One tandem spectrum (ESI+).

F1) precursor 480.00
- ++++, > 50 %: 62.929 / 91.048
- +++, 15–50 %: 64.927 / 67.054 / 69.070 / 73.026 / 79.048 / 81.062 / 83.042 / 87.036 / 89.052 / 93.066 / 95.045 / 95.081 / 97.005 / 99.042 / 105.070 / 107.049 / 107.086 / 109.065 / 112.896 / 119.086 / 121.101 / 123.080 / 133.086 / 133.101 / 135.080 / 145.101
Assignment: Reads as inorganic or metal-containing ion. This scan alone may not settle the call. Retention 8.8 min.

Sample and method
Organism listed for the study: Water
Preparation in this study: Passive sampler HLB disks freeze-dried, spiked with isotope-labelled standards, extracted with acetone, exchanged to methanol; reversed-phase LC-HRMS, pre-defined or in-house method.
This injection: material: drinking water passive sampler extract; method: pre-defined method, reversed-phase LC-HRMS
Tags: Network
